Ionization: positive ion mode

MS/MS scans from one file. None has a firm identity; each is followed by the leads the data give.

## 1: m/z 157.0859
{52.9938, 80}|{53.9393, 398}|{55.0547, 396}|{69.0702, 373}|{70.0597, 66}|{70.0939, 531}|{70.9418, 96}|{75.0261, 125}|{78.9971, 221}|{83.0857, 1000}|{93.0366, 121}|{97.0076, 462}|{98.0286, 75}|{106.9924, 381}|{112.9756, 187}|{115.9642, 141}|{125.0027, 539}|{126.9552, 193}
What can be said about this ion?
Composition C8H13O3+; not identified further. Some main peaks are unassigned, so the spectrum may be mixed.

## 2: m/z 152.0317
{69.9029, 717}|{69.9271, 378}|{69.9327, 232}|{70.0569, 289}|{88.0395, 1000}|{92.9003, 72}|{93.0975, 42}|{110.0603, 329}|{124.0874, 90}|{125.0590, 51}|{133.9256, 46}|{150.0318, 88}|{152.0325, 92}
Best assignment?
Small ions: 88.0395 C3H6NO2+.

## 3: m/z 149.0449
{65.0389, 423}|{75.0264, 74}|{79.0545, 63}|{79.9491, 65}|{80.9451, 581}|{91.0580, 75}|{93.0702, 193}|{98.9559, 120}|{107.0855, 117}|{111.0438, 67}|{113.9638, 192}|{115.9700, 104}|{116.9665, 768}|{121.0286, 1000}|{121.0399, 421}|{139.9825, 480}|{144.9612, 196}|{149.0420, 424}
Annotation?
Small ions: 79.0545 C6H7+.

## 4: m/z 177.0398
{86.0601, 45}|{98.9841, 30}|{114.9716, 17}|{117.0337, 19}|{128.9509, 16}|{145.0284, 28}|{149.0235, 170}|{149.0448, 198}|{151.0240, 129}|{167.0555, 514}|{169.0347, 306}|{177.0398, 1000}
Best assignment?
Reads as siloxane background ion. Estimated probability 0.95.

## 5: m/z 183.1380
{55.0547, 228} <C4H7+>|{71.0495, 310} <C4H7O+>|{79.0545, 375} <C6H7+>|{81.0701, 494} <C6H9+>|{83.0494, 196} <C5H7O+>|{95.0856, 380} <C7H11+>|{99.0443, 1000} <C5H7O2+>|{101.0601, 250} <C5H9O2+>|{107.0857, 401} <C8H11+>|{111.0441, 166} <C6H7O2+>|{113.9639, 241}|{119.0855, 208} <C9H11+>|{123.0806, 336} <C8H11O+>|{137.0967, 712} <C9H13O+>|{141.0914, 701} <C8H13O2+>|{147.1170, 240} <C11H15+>|{155.1067, 175} <C9H15O2+>|{165.0914, 711}
Annotation?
C11H19O2+; most likely C11H18O2 as [M+H]+. No structure assigned. Estimated probability 0.77.

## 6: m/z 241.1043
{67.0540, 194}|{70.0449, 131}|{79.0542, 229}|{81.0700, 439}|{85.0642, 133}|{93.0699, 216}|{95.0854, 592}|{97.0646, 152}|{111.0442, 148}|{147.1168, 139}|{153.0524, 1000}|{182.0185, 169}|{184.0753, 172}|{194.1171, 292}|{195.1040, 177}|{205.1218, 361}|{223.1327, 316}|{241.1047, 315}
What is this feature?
Small ions: 97.0646 C6H9O+, 95.0854 C7H11+, 81.0700 C6H9+, 79.0542 C6H7+, 67.0540 C5H7+.

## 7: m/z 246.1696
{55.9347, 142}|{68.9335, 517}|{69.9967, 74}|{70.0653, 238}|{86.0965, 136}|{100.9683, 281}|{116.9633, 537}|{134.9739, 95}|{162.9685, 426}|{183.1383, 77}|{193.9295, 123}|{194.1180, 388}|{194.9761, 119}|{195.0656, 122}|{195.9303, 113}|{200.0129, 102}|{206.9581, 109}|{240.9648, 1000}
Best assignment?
Best ion formula, uncertain: C12H24NO4+. Some main peaks are unassigned, so the spectrum may be mixed.

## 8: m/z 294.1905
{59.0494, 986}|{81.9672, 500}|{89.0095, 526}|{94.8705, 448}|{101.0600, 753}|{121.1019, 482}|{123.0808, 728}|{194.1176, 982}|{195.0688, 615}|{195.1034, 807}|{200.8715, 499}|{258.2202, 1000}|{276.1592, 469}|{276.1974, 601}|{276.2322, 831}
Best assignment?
Best ion formula, uncertain: C13H28NO6+. This spectrum alone may not be enough to confirm it.

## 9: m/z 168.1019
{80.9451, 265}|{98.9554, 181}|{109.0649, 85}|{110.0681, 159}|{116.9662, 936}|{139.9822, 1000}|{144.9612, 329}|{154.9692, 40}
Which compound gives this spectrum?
Best ion formula, uncertain: C9H14NO2+. Some main peaks are unassigned, so the spectrum may be mixed.

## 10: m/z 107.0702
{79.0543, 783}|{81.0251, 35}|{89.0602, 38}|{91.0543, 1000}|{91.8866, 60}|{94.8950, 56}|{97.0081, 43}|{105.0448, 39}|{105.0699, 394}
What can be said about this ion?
Composition C4H11O3+; not identified further. Some main peaks are unassigned, so the spectrum may be mixed.

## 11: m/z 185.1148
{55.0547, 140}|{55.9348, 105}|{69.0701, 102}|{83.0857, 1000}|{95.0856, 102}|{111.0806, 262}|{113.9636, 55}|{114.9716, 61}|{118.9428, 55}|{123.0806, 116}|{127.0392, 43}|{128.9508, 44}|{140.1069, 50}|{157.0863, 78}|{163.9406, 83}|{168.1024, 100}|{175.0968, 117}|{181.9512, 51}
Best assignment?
Small ions: 111.0806 C7H11O+.

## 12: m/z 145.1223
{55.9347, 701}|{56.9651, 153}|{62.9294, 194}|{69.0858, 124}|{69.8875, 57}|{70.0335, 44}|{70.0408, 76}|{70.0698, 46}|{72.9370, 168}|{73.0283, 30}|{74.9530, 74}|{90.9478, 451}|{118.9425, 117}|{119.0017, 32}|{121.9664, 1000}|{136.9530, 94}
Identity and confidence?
Best ion formula, uncertain: C8H17O2+. Some main peaks are unassigned, so the spectrum may be mixed.

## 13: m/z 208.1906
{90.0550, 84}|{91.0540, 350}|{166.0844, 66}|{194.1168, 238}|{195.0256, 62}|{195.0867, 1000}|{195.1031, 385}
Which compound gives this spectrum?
No confident match or formula.

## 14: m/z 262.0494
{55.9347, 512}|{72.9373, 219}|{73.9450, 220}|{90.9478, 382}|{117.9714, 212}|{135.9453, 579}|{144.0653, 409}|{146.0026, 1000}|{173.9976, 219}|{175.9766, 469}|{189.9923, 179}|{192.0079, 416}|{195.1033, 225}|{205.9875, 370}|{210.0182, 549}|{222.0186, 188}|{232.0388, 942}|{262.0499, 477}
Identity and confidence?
Reads as inorganic or metal-containing ion. Estimated probability 0.80.

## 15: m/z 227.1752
{55.0546, 304} <C4H7+>|{81.0697, 69} <C6H9+>|{82.0652, 71} <C5H8N+>|{83.0493, 67} <C5H7O+>|{83.0853, 215} <C6H11+>|{100.0938, 185}|{100.1120, 1000} <C6H14N+>|{110.0600, 152} <C6H8NO+>|{111.0442, 78} <C6H7O2+>|{127.0753, 176} <C7H11O2+>|{141.1147, 234}|{172.1566, 83}|{182.1537, 217} <C11H20NO+>|{191.1061, 70}|{195.1032, 90}|{199.1802, 174} <C11H23N2O+>|{213.1779, 661}|{227.1757, 152} <C12H23N2O2+ precursor>
Annotation?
Tentatively 1,8-diazacyclotetradecane-2,7-dione, O=C1CCCCC(=O)NCCCCCCN1 (C12H22N2O2, [M+H]+). Estimated probability 0.54.
Chance of each structure for C12H22N2O2 [M+H]+: 1,8-diazacyclotetradecane-2,7-dione, O=C1CCCCC(=O)NCCCCCCN1 54% | none of these 46%

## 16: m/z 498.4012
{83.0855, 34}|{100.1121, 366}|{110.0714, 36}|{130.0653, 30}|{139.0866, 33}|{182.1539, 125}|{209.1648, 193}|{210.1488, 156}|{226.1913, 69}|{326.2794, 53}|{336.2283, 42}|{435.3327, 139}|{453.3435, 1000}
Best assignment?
Mass differences fit C2H7N to 453.3435. Small ions: 100.1121 C6H14N+.

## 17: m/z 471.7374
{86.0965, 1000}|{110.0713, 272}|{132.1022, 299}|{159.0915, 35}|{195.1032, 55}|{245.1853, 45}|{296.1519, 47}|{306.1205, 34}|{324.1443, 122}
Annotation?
Small ions: 132.1022 C6H14NO2+, 110.0713 C5H8N3+, 86.0965 C5H12N+. Often a marker: 110.0713 (histidine immonium), 86.0965 (leucine or isoleucine immonium); isomers are possible.

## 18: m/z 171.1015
{55.0546, 309} <C4H7+>|{57.0339, 610} <C3H5O+>|{69.0700, 200} <C5H9+>|{72.0445, 945}|{79.0544, 473} <C6H7+>|{83.0855, 536} <C6H11+>|{89.0711, 1000}|{93.0700, 271} <C7H9+>|{97.0649, 214} <C6H9O+>|{107.0857, 647} <C8H11+>|{113.9635, 211}|{124.1058, 205}|{125.0963, 417} <C8H13O+>|{125.1121, 902}|{130.9663, 194}|{148.9775, 358}|{153.0910, 311} <C9H13O2+>|{171.1002, 229} <C9H15O3+ precursor>
What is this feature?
C9H15O3+; most likely C9H14O3 as [M+H]+. No structure assigned. Estimated probability 0.78.

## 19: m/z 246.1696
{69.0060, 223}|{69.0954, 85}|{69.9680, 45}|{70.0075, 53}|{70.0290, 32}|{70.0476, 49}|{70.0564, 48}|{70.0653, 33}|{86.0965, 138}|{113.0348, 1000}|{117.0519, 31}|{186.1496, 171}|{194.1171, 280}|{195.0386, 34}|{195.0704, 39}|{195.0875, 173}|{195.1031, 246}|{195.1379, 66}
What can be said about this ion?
Best ion formula, uncertain: C12H24NO4+. Some main peaks are unassigned, so the spectrum may be mixed.

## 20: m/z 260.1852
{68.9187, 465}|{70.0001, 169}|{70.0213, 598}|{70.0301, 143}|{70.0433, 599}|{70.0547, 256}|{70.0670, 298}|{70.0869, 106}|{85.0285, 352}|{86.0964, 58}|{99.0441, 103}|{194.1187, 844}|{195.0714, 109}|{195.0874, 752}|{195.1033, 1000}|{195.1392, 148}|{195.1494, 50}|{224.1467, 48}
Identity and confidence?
Best ion formula, uncertain: C13H26NO4+. Some main peaks are unassigned, so the spectrum may be mixed.

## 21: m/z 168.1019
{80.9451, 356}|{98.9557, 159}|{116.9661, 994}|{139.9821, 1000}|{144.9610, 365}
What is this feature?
Best ion formula, uncertain: C9H14NO2+. Some main peaks are unassigned, so the spectrum may be mixed.

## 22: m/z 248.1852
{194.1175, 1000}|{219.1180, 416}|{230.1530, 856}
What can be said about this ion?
Best ion formula, uncertain: C12H26NO4+.

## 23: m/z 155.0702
{55.0182, 256} <C3H3O+>|{67.0544, 266} <C5H7+>|{71.0493, 184} <C4H7O+>|{72.9372, 778}|{79.0542, 88} <C6H7+>|{81.0699, 397} <C6H9+>|{85.0283, 201} <C4H5O2+>|{90.9477, 227}|{95.0492, 298} <C6H7O+>|{95.0853, 234}|{109.0648, 270} <C7H9O+>|{109.1012, 181}|{111.0446, 146} <C6H7O2+>|{113.0598, 486} <C6H9O2+>|{113.9637, 1000}|{131.9740, 412}|{137.0600, 191} <C8H9O2+>|{155.0701, 694} <C8H11O3+ precursor>
Annotation?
Composition C8H11O3+; not identified further. Estimated probability 1.00.

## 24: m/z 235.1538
{57.0703, 655} <C4H9+>|{59.0494, 76} <C3H7O+>|{64.0584, 47}|{68.9661, 38}|{81.0697, 46} <C6H9+>|{93.0703, 75} <C7H9+>|{95.0855, 62} <C7H11+>|{101.0599, 1000} <C5H9O2+>|{119.0859, 44} <C9H11+>|{177.9801, 49}|{179.1070, 532}|{194.0816, 94}|{195.1028, 81}|{196.0608, 86}|{217.1944, 47}|{224.8983, 51}
Best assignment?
Best ion formula, uncertain: C11H23O5+. Estimated probability 0.73.

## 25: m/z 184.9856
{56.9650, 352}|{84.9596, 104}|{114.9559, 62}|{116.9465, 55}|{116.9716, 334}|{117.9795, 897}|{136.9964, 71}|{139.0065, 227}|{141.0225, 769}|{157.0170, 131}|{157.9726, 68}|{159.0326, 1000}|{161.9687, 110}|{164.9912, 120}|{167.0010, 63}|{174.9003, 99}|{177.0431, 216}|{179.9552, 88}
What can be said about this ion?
Reads as inorganic or metal-containing ion. Estimated probability 0.65.
